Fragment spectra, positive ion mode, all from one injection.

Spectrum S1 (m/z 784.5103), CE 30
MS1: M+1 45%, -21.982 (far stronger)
207.9983 [100] C3H8NNaO6P+; 92.1035 [48]; 120.9665 [32]; 184.0735 [28]; 59.0613 [17]; 55.0552 [14] C4H7+; 111.9601 [13]; 632.1593 [13]; 270.0876 [12] C10H18NNaO4P+; 174.0963 [11]; 83.9849 [11] C3O3+•; 88.9039 [11]
Ion C40H76NNaO10P+, likely [M+Na]+ of C40H76NO10P; structure open. Class: Glycerophospholipids. (p = 0.88). RT = 151 s

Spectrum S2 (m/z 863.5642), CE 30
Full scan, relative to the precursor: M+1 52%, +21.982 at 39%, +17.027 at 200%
603.5349 [100]; 95.0861 [32] C7H11+; 83.0864 [31] C6H11+; 69.0708 [27] C5H9+; 81.0708 [26] C6H9+; 97.1018 [21] C7H13+; 92.1036 [20]; 109.1017 [19] C8H13+; 135.1171 [19] C10H15+; 121.1017 [17] C9H13+; 67.0551 [16] C5H7+; 265.2524 [12]; 123.1174 [11] C9H15+; 93.0706 [10] C7H9+; 71.0864 [9] C5H11+; 107.0863 [9] C8H11+; 149.1331 [8] C11H17+; 339.2888 [8]; 111.1174 [7] C8H15+; 247.2461 [7]; 773.7147 [6]; 261.2030 [6]
Composition C45H84O13P+; not identified further. Class: Glycerophospholipids. (p = 0.95). RT = 152 s

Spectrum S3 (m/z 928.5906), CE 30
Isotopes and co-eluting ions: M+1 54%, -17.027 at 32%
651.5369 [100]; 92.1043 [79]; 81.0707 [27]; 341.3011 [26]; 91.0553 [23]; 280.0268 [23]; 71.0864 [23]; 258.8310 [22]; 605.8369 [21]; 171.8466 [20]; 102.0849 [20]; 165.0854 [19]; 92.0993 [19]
Tentative composition C49H87NO13P+. RT = 153 s

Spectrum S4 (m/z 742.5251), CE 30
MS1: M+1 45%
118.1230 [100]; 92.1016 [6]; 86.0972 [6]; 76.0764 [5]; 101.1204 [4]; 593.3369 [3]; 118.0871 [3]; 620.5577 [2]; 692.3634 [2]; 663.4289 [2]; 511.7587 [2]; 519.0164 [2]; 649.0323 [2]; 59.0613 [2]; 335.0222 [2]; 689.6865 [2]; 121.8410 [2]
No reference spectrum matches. Ranked ion formulas (unconfirmed): C44H72NO8+ (score 0.60, explains 57%). Top candidate: [M+H]+ of C44H71NO8. Assuming C44H72NO8+: peaks explained: 118.1230 C6H16NO+, 86.0972 C5H12N+, 76.0764 C3H10NO+. RT = 153 s

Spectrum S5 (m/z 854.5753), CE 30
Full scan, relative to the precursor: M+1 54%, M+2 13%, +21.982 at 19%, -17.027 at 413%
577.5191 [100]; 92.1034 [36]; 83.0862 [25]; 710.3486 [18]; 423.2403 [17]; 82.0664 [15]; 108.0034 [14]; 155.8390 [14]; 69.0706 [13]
Composition C43H85NO13P+; not identified further. This scan alone may not settle the call. RT = 153 s

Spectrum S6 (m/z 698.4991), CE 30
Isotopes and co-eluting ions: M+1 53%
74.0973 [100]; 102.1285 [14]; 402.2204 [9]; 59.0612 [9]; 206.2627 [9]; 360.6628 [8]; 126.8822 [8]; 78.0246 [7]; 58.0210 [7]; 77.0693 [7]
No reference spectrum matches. Formula: undetermined. Small ions: 102.1285 C6H16N+, 74.0973 C4H12N+, 59.0612 C2H7N2+. RT = 154 s

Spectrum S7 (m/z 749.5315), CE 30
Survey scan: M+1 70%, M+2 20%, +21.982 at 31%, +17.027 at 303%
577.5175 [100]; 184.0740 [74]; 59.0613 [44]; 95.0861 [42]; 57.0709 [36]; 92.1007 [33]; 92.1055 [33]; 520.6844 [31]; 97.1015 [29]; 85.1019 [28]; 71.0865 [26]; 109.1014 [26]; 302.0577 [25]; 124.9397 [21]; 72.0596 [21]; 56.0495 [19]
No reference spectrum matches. Formula: undetermined. Small ions: 109.1014 C8H13+, 97.1015 C7H13+, 95.0861 C7H11+, 85.1019 C6H13+, 71.0865 C5H11+, 59.0613 C2H7N2+, 56.0495 C3H6N+. RT = 154 s

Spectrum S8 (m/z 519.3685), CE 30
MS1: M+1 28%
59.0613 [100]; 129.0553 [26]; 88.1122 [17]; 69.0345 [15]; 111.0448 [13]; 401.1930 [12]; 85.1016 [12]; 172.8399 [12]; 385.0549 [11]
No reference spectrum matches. Ranked ion formulas (unconfirmed): C25H52N4O5P+ (score 0.25, explains 75%). Small ions: 129.0553 C6H9O3+, 111.0448 C6H7O2+, 88.1122 C5H14N+, 85.1016 C6H13+, 69.0345 C4H5O+, 59.0613 C2H7N2+. RT = 154 s

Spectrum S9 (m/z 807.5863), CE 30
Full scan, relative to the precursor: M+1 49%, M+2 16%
59.0615 [100] C2H7N2+; 184.0740 [56] C5H15NO4P+; 507.8067 [25]; 184.0584 [22]; 367.7092 [21]
Probably PC 34:2;O2, C42H80NO10P, as [M+NH4]+. (p = 0.81). RT = 154 s

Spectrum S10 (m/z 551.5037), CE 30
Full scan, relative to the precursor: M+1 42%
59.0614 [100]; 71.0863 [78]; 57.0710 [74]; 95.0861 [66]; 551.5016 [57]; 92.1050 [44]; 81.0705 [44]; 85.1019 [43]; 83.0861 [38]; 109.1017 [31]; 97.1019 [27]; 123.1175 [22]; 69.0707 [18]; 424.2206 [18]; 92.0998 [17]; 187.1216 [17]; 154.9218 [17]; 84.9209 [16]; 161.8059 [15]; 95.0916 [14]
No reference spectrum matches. Formula: undetermined. Small ions: 123.1175 C9H15+, 109.1017 C8H13+, 97.1019 C7H13+, 95.0861 C7H11+, 85.1019 C6H13+, 83.0861 C6H11+, 81.0705 C6H9+, 71.0863 C5H11+, 69.0707 C5H9+, 59.0614 C2H7N2+. RT = 155 s

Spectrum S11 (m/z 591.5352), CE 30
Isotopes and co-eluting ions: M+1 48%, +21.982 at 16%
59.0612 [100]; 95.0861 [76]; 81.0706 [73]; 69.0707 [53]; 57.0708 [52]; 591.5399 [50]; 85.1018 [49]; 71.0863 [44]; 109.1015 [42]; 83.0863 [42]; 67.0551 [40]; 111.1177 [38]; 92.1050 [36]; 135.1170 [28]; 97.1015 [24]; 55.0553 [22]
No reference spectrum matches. Formula: undetermined. Small ions: 135.1170 C10H15+, 111.1177 C8H15+, 109.1015 C8H13+, 97.1015 C7H13+, 95.0861 C7H11+, 85.1018 C6H13+, 83.0863 C6H11+, 81.0706 C6H9+, 71.0863 C5H11+, 69.0707 C5H9+, 67.0551 C5H7+, 59.0612 C2H7N2+, 57.0708 C4H9+. RT = 155 s

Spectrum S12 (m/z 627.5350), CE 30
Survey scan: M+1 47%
95.0861 [100] C7H11+; 341.3053 [95]; 57.0709 [95] C4H9+; 71.0864 [79] C5H11+; 81.0707 [71] C6H9+; 91.0550 [64] C7H7+; 67.0551 [56] C5H7+; 93.0706 [49] C7H9+; 85.1020 [49] C6H13+; 109.1018 [42] C8H13+; 79.0550 [38] C6H7+; 105.0704 [38] C8H9+; 59.0613 [38]; 119.0863 [38] C9H11+; 83.0864 [36] C6H11+; 92.1039 [31]; 97.1015 [30] C7H13+; 627.5327 [29] precursor; 121.1015 [28] C9H13+; 133.1013 [28] C10H13+; 69.0708 [26] C5H9+; 203.1802 [23] C15H23+
Tentative composition C41H71O4+. (p = 0.51). RT = 156 s

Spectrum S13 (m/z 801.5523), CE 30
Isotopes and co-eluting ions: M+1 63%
219.1745 [100] C13H21N3+•; 92.1022 [7]; 219.2068 [3]; 219.1963 [2]
Likely Irganox 3114, CC(C)(C)c1cc(Cn2c(=O)n(Cc3cc(C(C)(C)C)c(O)c(C(C)(C)C)c3)c(=O)n(Cc3cc(C(C)(C)C)c(O)c(C(C)(C)C)c3)c2=O)cc(C(C)(C)C)c1O (C48H69N3O6, [M+NH4]+). This scan alone may not settle the call. (p = 0.76). RT = 156 s.
Candidates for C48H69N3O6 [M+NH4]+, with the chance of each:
- Irganox 3114, CC(C)(C)c1cc(Cn2c(=O)n(Cc3cc(C(C)(C)C)c(O)c(C(C)(C)C)c3)c(=O)n(Cc3cc(C(C)(C)C)c(O)c(C(C)(C)C)c3)c2=O)cc(C(C)(C)C)c1O: 0.76
- not listed: 0.24

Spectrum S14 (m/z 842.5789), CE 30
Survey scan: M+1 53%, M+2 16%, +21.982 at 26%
59.0613 [100] C2H7N2+; 92.1043 [8]; 91.0066 [5]; 83.9367 [5]; 786.7428 [5]
Tentative composition C50H76N5O6+. This ion alone may not settle the call. (p = 0.62). RT = 156 s

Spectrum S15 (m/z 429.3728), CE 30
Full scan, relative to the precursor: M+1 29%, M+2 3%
165.0913 [100] C10H13O2+; 59.0613 [71]; 57.0707 [20] C4H9+; 92.1038 [19]; 429.3703 [18] precursor; 157.1685 [11]; 86.0120 [11]
Tentative composition C29H49O2+. (p = 0.72). RT = 157 s

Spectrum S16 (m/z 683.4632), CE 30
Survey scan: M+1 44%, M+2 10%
59.0614 [100] C2H7N2+
Tentative composition C40H63N2O7+. This ion alone may not settle the call. (p = 0.87). RT = 157 s

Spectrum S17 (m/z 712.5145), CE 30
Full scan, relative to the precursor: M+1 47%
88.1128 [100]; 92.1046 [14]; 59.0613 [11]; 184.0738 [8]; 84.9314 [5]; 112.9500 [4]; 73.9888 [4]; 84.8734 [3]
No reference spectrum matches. Formula: undetermined. Small ions: 88.1128 C5H14N+, 59.0613 C2H7N2+. RT = 157 s

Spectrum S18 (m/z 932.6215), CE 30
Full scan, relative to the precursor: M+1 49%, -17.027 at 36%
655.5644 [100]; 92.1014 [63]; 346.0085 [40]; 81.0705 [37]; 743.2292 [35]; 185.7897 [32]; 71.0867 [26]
Tentative composition C49H91NO13P+. This scan alone may not settle the call. RT = 159 s

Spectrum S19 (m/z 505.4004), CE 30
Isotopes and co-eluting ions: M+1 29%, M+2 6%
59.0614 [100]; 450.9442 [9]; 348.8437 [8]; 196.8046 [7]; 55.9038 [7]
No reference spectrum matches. Ranked ion formulas (unconfirmed): C30H53N2O4+ (score 0.30, explains 48%). Small ions: 59.0614 C2H7N2+. RT = 159 s

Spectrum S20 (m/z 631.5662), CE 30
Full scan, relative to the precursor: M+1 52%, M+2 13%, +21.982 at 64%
95.0862 [100] C7H11+; 81.0706 [97] C6H9+; 631.5675 [87] precursor; 67.0551 [81] C5H7+; 59.0613 [75]; 97.1019 [71] C7H13+; 57.0710 [71] C4H9+; 71.0866 [62] C5H11+; 69.0709 [57] C5H9+; 83.0863 [46] C6H11+; 109.1019 [43] C8H13+; 93.0705 [42] C7H9+; 616.7280 [36]; 107.0868 [32] C8H11+; 92.1012 [31]; 173.8861 [28]; 397.0533 [28]; 147.0445 [26] C9H7O2+
Tentative composition C41H75O4+. RT = 160 s

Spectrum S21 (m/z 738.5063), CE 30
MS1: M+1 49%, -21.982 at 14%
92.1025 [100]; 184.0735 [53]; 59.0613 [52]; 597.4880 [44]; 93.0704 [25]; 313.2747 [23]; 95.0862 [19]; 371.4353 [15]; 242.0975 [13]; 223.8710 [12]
Composition C39H74NNaO8P+; not identified further. This ion alone may not settle the call. Some main peaks are unassigned, so the spectrum may be mixed. RT = 161 s

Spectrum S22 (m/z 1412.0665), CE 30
184.0737 [100] C5H15NO4P+; 633.6645 [9]; 819.0994 [9]; 177.9162 [7]; 133.8531 [7]
Tentatively the lipid PC 30:0 (C38H76NO8P, [2M+H]+). This ion alone may not settle the call. (p = 0.56). RT = 161 s

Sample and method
Organism or sample type: Homo sapiens
MS platform: Thermo Q Exactive Orbitrap
This injection: method: positive ion mode, C18 reversed phase; extract: methanol; strain: A375; material: melanoma cells; chromatography: Reversed phase; Phenomenex Kinetex C18 (30 x 2.1mm,1.7 um)
Title: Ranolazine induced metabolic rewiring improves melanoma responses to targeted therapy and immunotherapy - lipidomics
